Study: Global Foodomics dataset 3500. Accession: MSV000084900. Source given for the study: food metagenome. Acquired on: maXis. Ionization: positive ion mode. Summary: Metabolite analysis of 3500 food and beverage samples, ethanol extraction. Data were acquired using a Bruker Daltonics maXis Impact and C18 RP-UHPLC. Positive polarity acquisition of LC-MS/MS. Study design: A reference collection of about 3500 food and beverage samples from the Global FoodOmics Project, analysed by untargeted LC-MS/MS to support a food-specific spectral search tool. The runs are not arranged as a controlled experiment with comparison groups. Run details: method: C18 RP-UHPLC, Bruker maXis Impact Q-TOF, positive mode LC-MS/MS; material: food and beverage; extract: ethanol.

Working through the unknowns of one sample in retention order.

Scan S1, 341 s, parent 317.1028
1) 109.0664;6
2) 121.0683;4
3) 121.1007;4 C9H13+
4) 123.0801;5 C8H11O+
5) 123.1180;4
6) 125.0973;7
7) 134.0372;5
8) 135.0477;5
9) 139.0058;7
10) 145.1026;7
11) 173.0242;46
12) 173.1310;5
13) 174.0267;8
14) 205.0587;4
15) 217.0133;25
16) 218.0210;60 C11H6O5+•
17) 232.0356;17
18) 233.0448;100 C12H9O5+
19) 234.0479;18
20) 317.1062;7 C17H17O6+ (precursor)
Call: [M+H]+ of C17H16O6; a weak lead is Byakangelicol, COc1c2ccoc2c(OCC2OC2(C)C)c2oc(=O)ccc12 or something close to it.
Chance of each structure for C17H16O6 [M+H]+: Byakangelicol, COc1c2ccoc2c(OCC2OC2(C)C)c2oc(=O)ccc12 (0.13) | Isobyakangelicol, COc1c2ccoc2c(OCC(=O)C(C)C)c2oc(=O)ccc12 (0.10) | Apaensin, C=C(C)C(O)COc1c2ccoc2c(OC)c2oc(=O)ccc12 (0.05) | none of these (0.72)

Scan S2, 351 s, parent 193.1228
1) 65.0389;6 C5H5+
2) 77.0382;11 C6H5+
3) 79.0550;10 C6H7+
4) 91.0547;100 C7H7+
5) 92.0582;6
6) 93.0686;16
7) 94.0727;5
8) 95.0478;7
9) 105.0454;13
10) 105.0710;24 C8H9+
11) 107.0486;20 C7H7O+
12) 118.0762;8
13) 119.0471;5
14) 119.0846;5
15) 129.0694;8 C10H9+
16) 133.0630;5
17) 135.0445;58 C8H7O2+
18) 137.0589;17
19) 143.0841;5
20) 145.1018;6 C11H13+
21) 147.1167;12 C11H15+
22) 150.0299;5
Call: Tentatively Senkyunolide A, CCCCC1OC(=O)C2=C1CCC=C2 (C12H16O2, [M+H]+).
Chance of each structure for C12H16O2 [M+H]+: Senkyunolide A, CCCCC1OC(=O)C2=C1CCC=C2 (0.54) | 3-butan-2-yl-4,5-dihydro-3H-2-benzofuran-1-one, CCC(C)C1OC(=O)C2=C1CCC=C2 (0.05) | none of these (0.41)

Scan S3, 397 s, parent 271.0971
1) 131.0495;11 C9H7O+
2) 147.0445;43 C9H7O2+
3) 159.0445;13 C10H7O2+
4) 175.0397;5 C10H7O3+
5) 203.0343;100 C11H7O4+
6) 204.0380;12
Call: Tentatively Imperatorin, CC(C)=CCOc1c2occc2cc2ccc(=O)oc12 (C16H14O4, [M+H]+). Likely class: Coumarins and derivatives.
Chance of each structure for C16H14O4 [M+H]+: Imperatorin, CC(C)=CCOc1c2occc2cc2ccc(=O)oc12 (0.61) | isoimperatorin, CC(C)=CCOc1c2ccoc2cc2oc(=O)ccc12 (0.09) | 9-(2-methylbut-3-en-2-yloxy)furo[3,2-g]chromen-7-one, C=CC(C)(C)Oc1c2occc2cc2ccc(=O)oc12 (0.09) | none of these (0.21)

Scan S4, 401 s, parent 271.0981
1) 131.0495;13 C9H7O+
2) 147.0443;42 C9H7O2+
3) 148.0480;4
4) 159.0455;16
5) 186.2215;18
6) 203.0343;100 C11H7O4+
7) 204.0376;11
Call: Tentatively Imperatorin, CC(C)=CCOc1c2occc2cc2ccc(=O)oc12 (C16H14O4, [M+H]+). Likely class: Coumarins and derivatives.
Chance of each structure for C16H14O4 [M+H]+: Imperatorin, CC(C)=CCOc1c2occc2cc2ccc(=O)oc12 (0.60) | isoimperatorin, CC(C)=CCOc1c2ccoc2cc2oc(=O)ccc12 (0.09) | 9-(2-methylbut-3-en-2-yloxy)furo[3,2-g]chromen-7-one, C=CC(C)(C)Oc1c2occc2cc2ccc(=O)oc12 (0.09) | none of these (0.22)

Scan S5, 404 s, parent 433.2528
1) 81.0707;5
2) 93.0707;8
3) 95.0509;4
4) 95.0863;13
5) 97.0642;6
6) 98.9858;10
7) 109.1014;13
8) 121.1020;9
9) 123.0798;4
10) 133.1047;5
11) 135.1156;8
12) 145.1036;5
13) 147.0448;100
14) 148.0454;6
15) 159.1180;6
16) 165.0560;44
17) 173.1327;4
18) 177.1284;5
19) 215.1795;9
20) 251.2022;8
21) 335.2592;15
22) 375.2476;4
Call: Fragments with one fitting formula: 121.1020 C9H13+, 109.1014 C8H13+, 95.0863 C7H11+, 93.0707 C7H9+.

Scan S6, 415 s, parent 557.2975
1) 95.0865;30 C7H11+
2) 109.1015;9 C8H13+
3) 123.0407;15
4) 137.0587;15
5) 179.1061;10 C11H15O2+
6) 181.0833;13
7) 191.0668;9
8) 193.0854;11 C11H13O3+
9) 197.0802;9
10) 209.0789;9
11) 211.0959;10
12) 223.0945;13
13) 237.1060;18
14) 239.2372;42 C16H31O+
15) 257.2477;20 C16H33O2+
16) 267.1194;13
17) 279.1181;9
18) 311.1490;11
19) 313.2750;100 C19H37O3+
20) 314.2773;19
21) 325.1303;9
22) 555.2695;8
Call: A weak lead: SQMG 16:0, C25H48O11S, [M+H]+. A better scan would help confirm this.

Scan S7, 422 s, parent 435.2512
1) 81.0715;6
2) 93.0703;5 C7H9+
3) 95.0861;14 C7H11+
4) 98.9845;17 H4O4P+
5) 109.1013;12 C8H13+
6) 119.0852;4 C9H11+
7) 121.1013;4 C9H13+
8) 123.1164;6 C9H15+
9) 133.1028;5
10) 147.1176;5 C11H15+
11) 155.0103;15 C3H8O5P+
12) 161.1327;5 C12H17+
13) 173.0209;5 C3H10O6P+
14) 245.2254;6
15) 263.2384;10 C18H31O+
16) 337.2746;100 C21H37O3+
17) 338.2764;21
Call: A weak lead: LPA 18:2, C21H39O7P, [M+H]+.

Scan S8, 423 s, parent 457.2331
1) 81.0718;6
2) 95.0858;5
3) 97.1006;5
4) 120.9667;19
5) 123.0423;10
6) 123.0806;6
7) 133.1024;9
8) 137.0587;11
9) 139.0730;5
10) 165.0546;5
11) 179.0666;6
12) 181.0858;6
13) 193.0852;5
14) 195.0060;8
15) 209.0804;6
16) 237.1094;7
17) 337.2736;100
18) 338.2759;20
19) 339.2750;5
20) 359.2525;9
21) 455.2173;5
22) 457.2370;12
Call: Composition C21H39NaO7P+; not identified further.

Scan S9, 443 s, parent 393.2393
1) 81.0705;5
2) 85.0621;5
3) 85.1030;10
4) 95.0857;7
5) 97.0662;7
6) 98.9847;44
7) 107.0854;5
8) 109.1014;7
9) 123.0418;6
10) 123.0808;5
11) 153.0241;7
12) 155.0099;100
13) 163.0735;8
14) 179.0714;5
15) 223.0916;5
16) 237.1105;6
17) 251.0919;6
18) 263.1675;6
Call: Fragments with one fitting formula: 123.0808 C8H11O+, 109.1014 C8H13+, 95.0857 C7H11+, 81.0705 C6H9+.

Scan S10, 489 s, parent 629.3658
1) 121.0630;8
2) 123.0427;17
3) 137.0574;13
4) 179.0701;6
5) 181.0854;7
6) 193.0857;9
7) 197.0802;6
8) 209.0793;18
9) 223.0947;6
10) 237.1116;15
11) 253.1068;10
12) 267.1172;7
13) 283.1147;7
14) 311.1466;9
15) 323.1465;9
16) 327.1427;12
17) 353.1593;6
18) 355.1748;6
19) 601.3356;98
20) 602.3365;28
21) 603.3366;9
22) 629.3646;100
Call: Precursor loses C2H4 to 601.3356.

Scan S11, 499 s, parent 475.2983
1) 123.0414;5
2) 123.0803;4 C8H11O+
3) 137.0575;7
4) 197.0781;6
5) 251.0473;100 C12H12O4P+
6) 252.0491;13
7) 307.1100;83 C16H20O4P+
8) 308.1127;15
9) 363.1724;82 C20H28O4P+
10) 364.1761;21
Call: C28H44O4P+; most likely C28H43O4P as [M+H]+. No structure assigned. Likely class: Organic phosphoric acids and derivatives.
Chance of each structure for C28H43O4P [M+H]+: bis(2,4-ditert-butylphenyl) hydrogen phosphate, CC(C)(C)c1ccc(OP(=O)(O)Oc2ccc(C(C)(C)C)cc2C(C)(C)C)c(C(C)(C)C)c1 (0.30) | bis(2,6-ditert-butylphenyl) hydrogen phosphate, CC(C)(C)c1cccc(C(C)(C)C)c1OP(=O)(O)Oc1c(C(C)(C)C)cccc1C(C)(C)C (0.07) | CC(C)(C)CC(C)(C)c1ccc(OP(=O)(O)Oc2ccc(C(C)(C)CC(C)(C)C)cc2)cc1 (0.04) | bis(3,5-ditert-butylphenyl) hydrogen phosphate, CC(C)(C)c1cc(OP(=O)(O)Oc2cc(C(C)(C)C)cc(C(C)(C)C)c2)cc(C(C)(C)C)c1 (0.03) | none of these (0.56)

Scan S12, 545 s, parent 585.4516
1) 93.0708;14 C7H9+
2) 95.0856;19 C7H11+
3) 109.1017;17 C8H13+
4) 123.0437;23 C7H7O2+
5) 133.1009;27 C10H13+
6) 135.1168;22 C10H15+
7) 137.0585;18
8) 145.1003;13
9) 147.1166;15 C11H15+
10) 149.1336;17 C11H17+
11) 159.1177;17 C12H15+
12) 161.1324;13 C12H17+
13) 173.1326;17 C13H17+
14) 197.0768;16
15) 209.0790;16
16) 223.0931;14
17) 307.2290;14
18) 311.1470;17
19) 323.1465;14
20) 558.0191;15
21) 567.4424;28 C37H59O4+
22) 585.4510;100 C37H61O5+ (precursor)
Call: Tentative composition C37H61O5+.

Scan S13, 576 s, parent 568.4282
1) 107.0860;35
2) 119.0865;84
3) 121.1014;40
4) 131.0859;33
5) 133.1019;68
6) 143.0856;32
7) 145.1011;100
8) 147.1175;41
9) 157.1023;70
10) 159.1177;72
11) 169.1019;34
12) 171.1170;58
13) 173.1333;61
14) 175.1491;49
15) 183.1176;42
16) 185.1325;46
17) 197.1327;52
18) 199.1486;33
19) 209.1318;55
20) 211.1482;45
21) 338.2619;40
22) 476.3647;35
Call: Fragments with one fitting formula: 173.1333 C13H17+, 171.1170 C13H15+, 169.1019 C13H13+, 159.1177 C12H15+, 147.1175 C11H15+, 145.1011 C11H13+, 143.0856 C11H11+, 133.1019 C10H13+, 131.0859 C10H11+, 121.1014 C9H13+, 107.0860 C8H11+. Formula candidates: C36H59NO2P+ (score 0.10, explains 95%).

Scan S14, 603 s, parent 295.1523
1) 81.0702;10 C6H9+
2) 97.0659;9 C6H9O+
3) 105.0709;10 C8H9+
4) 107.0858;17 C8H11+
5) 109.1012;27 C8H13+
6) 121.1010;13
7) 123.0420;31
8) 123.0810;17 C8H11O+
9) 135.0850;12
10) 137.0581;9
11) 137.0965;20
12) 149.0977;10
13) 161.0947;11 C9H11N3+•
14) 179.0691;100 C8H9N3O2+•
15) 193.1198;9 C8H13N6+
16) 195.1011;29
17) 207.0969;13
18) 235.0949;22 C9H11N6O2+
19) 237.1106;63 C9H13N6O2+
20) 293.1343;10
21) 293.1681;17
22) 295.1530;15 C12H19N6O3+ (precursor)
Call: Tentative composition C12H19N6O3+. This spectrum alone may not be enough to confirm it.
Chance of each structure for C12H18N6O3 [M+H]+: Puromycin aminonucleoside, CN(C)c1ncnc2c1ncn2C1OC(CO)C(N)C1O (0.52) | CN(C)c1ncnc2c1ncn2C1OC(CO)C(O)C1N (0.03) | none of these (0.45)

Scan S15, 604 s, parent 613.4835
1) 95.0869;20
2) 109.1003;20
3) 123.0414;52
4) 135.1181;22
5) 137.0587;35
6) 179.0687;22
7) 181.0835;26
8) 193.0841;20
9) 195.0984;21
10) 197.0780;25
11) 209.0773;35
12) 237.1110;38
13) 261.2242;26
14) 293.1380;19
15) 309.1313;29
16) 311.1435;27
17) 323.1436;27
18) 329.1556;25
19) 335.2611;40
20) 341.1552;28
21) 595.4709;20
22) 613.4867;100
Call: Composition C39H65O5+; not identified further. A better scan would help confirm this.
